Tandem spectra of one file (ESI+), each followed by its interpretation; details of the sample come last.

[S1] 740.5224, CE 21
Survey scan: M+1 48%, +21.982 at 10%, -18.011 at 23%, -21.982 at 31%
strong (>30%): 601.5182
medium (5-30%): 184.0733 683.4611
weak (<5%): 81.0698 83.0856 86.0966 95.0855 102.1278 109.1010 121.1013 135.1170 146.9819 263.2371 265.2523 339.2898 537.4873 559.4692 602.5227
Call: Tentative composition C41H75NO8P+. This spectrum alone may not be enough to confirm it. RT 433 s.
Candidates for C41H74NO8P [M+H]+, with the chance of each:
LNAPE 18:2/N-18:2, CCCCCC=CCC=CCCCCCCCC(=O)NCCOP(=O)(O)OCC(O)COC(=O)CCCCCCCC=CCC=CCCCCC: 30%
other: 70%
Peaks:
184.0733: C5H15NO4P+
601.5182: C39H69O4+

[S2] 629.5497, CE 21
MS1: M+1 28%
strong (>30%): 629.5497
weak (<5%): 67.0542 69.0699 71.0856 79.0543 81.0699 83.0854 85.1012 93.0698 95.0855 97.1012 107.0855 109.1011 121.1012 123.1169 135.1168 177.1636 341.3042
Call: Tentative composition C41H73O4+. RT 416 s.
Peaks:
67.0542: C5H7+
69.0699: C5H9+
71.0856: C5H11+
79.0543: C6H7+
81.0699: C6H9+
83.0854: C6H11+
85.1012: C6H13+
93.0698: C7H9+
95.0855: C7H11+
97.1012: C7H13+
107.0855: C8H11+
109.1011: C8H13+
121.1012: C9H13+
123.1169: C9H15+
135.1168: C10H15+
177.1636: C13H21+
341.3042: C21H41O3+
629.5497: C41H73O4+ precursor

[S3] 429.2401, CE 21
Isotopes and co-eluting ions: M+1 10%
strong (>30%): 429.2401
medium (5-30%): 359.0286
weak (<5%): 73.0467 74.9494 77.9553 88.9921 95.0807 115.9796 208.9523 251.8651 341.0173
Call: Reads as siloxane background ion. This scan alone may not settle the call. RT 420 s.

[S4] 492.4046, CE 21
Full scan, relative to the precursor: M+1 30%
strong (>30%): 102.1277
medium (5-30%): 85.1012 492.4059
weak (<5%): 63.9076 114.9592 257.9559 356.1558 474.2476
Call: Tentative composition C30H54NO4+. RT 432 s.
Peaks:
85.1012: C6H13+
102.1277: C6H16N+
492.4059: C30H54NO4+ precursor

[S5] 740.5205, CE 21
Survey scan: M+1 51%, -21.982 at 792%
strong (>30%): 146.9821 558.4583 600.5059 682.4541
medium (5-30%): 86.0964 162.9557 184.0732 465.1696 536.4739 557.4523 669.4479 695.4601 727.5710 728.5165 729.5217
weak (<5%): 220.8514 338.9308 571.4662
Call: Tentative composition C41H75NO8P+. This scan alone may not settle the call. RT 418 s.

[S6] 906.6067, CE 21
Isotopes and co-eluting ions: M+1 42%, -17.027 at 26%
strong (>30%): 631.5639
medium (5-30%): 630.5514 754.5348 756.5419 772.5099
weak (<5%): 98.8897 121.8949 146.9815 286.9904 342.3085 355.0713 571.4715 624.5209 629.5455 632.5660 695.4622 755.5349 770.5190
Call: Probably PI 38:3, C47H85O13P, as [M+NH4]+. Another ion of the same compound would help confirm this. RT 426 s.
Peaks:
571.4715: C37H63O4+
631.5639: C41H75O4+
756.5419: C45H74NO8+

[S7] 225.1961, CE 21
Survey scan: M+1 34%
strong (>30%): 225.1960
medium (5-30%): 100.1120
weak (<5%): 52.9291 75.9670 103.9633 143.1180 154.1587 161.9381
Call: Tentatively Dicyclohexylurea, O=C(NC1CCCCC1)NC1CCCCC1 (C13H24N2O, [M+H]+). RT 416 s.
Candidates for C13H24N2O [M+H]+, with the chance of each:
Dicyclohexylurea, O=C(NC1CCCCC1)NC1CCCCC1: 66%
other: 34%
Peaks:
100.1120: C6H14N+
143.1180: C7H15N2O+
154.1587: C10H20N+
225.1960: C13H25N2O+ precursor

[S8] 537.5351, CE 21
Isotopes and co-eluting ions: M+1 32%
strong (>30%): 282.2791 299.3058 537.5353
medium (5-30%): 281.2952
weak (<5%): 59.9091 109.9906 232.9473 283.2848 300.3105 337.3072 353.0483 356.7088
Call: [M+H]+ of C34H68N2O2; a weak lead is N-[2-(hexadecanoylamino)ethyl]hexadecanamide, CCCCCCCCCCCCCCCC(=O)NCCNC(=O)CCCCCCCCCCCCCCC or something close to it. Class: Fatty Acyls. RT 418 s.
Candidates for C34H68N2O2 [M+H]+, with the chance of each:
N-[2-(hexadecanoylamino)ethyl]hexadecanamide, CCCCCCCCCCCCCCCC(=O)NCCNC(=O)CCCCCCCCCCCCCCC: 39%
other: 61%
Peaks:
281.2952: C18H37N2+
282.2791: C18H36NO+
299.3058: C18H39N2O+
537.5353: C34H69N2O2+ precursor

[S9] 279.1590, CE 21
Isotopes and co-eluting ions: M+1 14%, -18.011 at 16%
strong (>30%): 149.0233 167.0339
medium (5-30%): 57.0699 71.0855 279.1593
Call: Tentatively MEHP, CCCCC(CC)COC(=O)c1ccccc1C(=O)O (C16H22O4, [M+H]+). Class: Benzene and substituted derivatives. RT 437 s.
Candidates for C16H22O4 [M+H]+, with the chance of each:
MEHP, CCCCC(CC)COC(=O)c1ccccc1C(=O)O: 67%
Octyl hydrogen phthalate, CCCCCCCCOC(=O)c1ccccc1C(=O)O: 4%
other: 29%
Peaks:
57.0699: C4H9+
71.0855: C5H11+
149.0233: C8H5O3+
167.0339: C8H7O4+
279.1593: C16H23O4+ precursor

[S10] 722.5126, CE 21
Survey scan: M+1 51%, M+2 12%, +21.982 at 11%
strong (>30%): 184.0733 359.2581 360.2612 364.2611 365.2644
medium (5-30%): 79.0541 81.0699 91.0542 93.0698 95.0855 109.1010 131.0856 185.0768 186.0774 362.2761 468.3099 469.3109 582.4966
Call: The ion is C41H73NO7P+. RT 427 s.
Peaks:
79.0541: C6H7+
81.0699: C6H9+
91.0542: C7H7+
93.0698: C7H9+
95.0855: C7H11+
109.1010: C8H13+
131.0856: C10H11+
184.0733: C5H15NO4P+
359.2581: C23H35O3+
364.2611: C18H39NO4P+

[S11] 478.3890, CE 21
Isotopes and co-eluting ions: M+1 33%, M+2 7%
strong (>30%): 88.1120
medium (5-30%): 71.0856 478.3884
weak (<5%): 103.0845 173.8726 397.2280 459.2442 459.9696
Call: Tentative composition C29H52NO4+. RT 422 s.
Peaks:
71.0856: C5H11+
88.1120: C5H14N+
478.3884: C29H52NO4+ precursor

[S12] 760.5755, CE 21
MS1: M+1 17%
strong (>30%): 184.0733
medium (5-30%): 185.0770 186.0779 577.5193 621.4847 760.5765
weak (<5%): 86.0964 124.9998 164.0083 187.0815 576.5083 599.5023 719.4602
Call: [M+H]+ of PC 34:2, C42H80NO8P. The selected precursor is its M+2 isotope peak. RT 427 s.

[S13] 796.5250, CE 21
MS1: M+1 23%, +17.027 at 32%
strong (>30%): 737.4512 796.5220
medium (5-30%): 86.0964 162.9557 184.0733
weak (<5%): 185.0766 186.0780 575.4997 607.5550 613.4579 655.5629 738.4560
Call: Tentative composition C42H80KNO8P+. RT 430 s.
Peaks:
86.0964: C5H12N+
162.9557: C2H5KO4P+
737.4512: C39H71KO8P+
796.5220: C42H80KNO8P+ precursor

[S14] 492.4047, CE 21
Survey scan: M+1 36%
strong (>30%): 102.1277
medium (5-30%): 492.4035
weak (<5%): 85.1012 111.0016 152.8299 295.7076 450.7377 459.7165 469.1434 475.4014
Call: Tentative composition C30H54NO4+. This scan alone may not settle the call. RT 423 s.
Peaks:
85.1012: C6H13+
492.4035: C30H54NO4+ precursor

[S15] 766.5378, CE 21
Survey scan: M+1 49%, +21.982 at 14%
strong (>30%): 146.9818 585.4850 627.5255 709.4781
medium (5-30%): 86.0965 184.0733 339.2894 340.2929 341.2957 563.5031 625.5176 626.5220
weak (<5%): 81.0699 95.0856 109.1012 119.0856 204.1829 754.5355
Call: Tentative composition C43H77NO8P+. Class: Glycerophospholipids. RT 435 s.
Peaks:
86.0965: C5H12N+
184.0733: C5H15NO4P+
339.2894: C21H39O3+
563.5031: C36H67O4+
709.4781: C40H70O8P+

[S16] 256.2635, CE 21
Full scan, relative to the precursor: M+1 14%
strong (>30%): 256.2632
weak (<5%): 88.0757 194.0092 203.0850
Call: Tentative composition C16H34NO+. May be an in-source fragment. RT 418 s.

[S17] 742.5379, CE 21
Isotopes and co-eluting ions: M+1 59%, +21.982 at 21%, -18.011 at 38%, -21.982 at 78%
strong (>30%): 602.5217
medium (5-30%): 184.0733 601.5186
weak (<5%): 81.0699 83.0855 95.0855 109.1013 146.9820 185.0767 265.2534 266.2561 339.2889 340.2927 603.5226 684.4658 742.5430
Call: The ion is C41H77NO8P+. RT 438 s.

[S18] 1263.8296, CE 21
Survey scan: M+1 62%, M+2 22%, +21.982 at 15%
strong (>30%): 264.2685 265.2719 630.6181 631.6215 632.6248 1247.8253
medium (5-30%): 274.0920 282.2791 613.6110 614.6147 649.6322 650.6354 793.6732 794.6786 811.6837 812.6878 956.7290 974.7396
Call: Likely formula C65H118N2O21 ([M+H]+, ion C65H119N2O21+). RT 428 s.

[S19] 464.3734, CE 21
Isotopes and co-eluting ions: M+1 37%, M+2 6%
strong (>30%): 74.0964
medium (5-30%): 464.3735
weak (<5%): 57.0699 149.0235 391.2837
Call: Tentative composition C28H50NO4+. RT 437 s.
Peaks:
74.0964: C4H12N+
464.3735: C28H50NO4+ precursor

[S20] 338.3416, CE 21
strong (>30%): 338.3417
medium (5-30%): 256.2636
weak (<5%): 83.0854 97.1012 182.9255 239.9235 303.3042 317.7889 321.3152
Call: Likely formula C22H43NO ([M+H]+, ion C22H44NO+). RT 420 s.
Candidates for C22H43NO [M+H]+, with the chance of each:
N-cyclohexylhexadecanamide, CCCCCCCCCCCCCCCC(=O)NC1CCCCC1: 11%
other: 89%
Peaks:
83.0854: C6H11+
97.1012: C7H13+
256.2636: C16H34NO+
303.3042: C22H39+
321.3152: C22H41O+
338.3417: C22H44NO+ precursor

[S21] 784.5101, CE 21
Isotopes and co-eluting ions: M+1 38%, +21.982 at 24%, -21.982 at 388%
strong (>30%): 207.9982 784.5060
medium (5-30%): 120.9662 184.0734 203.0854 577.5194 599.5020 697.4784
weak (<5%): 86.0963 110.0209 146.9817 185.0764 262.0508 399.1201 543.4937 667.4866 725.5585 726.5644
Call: Likely formula C40H76NO10P ([M+Na]+, ion C40H76NNaO10P+). RT 417 s.
Peaks:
203.0854: C16H11+
207.9982: C3H8NNaO6P+
577.5194: C37H69O4+
784.5060: C40H76NNaO10P+ precursor

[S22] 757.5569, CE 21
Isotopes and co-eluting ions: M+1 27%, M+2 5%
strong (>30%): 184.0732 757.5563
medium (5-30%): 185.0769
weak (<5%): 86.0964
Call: Probably PC 34:3, C42H78NO8P, as [M+H]+. The selected precursor is its M+1 isotope peak. RT 421 s.

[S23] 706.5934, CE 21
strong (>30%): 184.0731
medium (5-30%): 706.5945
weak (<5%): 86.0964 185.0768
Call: The ion is C39H82N2O6P+. The selected precursor is its M+1 isotope peak. The spectrum may be mixed. RT 426 s.

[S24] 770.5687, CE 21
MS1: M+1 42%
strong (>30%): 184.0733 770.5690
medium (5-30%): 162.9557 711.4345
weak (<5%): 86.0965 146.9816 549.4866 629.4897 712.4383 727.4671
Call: Tentative composition C43H81NO8P+. RT 433 s.
Peaks:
86.0965: C5H12N+
184.0733: C5H15NO4P+
770.5690: C43H81NO8P+ precursor

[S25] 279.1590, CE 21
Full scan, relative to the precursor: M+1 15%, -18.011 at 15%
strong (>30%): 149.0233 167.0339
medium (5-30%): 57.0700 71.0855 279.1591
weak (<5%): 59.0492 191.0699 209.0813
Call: Tentatively MEHP, CCCCC(CC)COC(=O)c1ccccc1C(=O)O (C16H22O4, [M+H]+). RT 417 s.
Candidates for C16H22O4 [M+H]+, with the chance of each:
MEHP, CCCCC(CC)COC(=O)c1ccccc1C(=O)O: 67%
Octyl hydrogen phthalate, CCCCCCCCOC(=O)c1ccccc1C(=O)O: 4%
other: 29%
Peaks:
57.0700: C4H9+
71.0855: C5H11+
149.0233: C8H5O3+
167.0339: C8H7O4+
279.1591: C16H23O4+ precursor

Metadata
Organism: Homo sapiens; human cytomegalovirus
Acquired on: Thermo Orbitrap Exploris 240
Preparation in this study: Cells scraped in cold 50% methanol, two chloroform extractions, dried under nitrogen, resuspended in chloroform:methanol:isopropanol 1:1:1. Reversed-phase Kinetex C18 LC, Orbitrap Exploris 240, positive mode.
This injection: strain: primary human foreskin fibroblasts (HFF); time: 72 hours post infection; method: positive mode, reversed phase C18; material: cultured primary fibroblast cells; treatment: HCMV infection with vehicle (water)
Title: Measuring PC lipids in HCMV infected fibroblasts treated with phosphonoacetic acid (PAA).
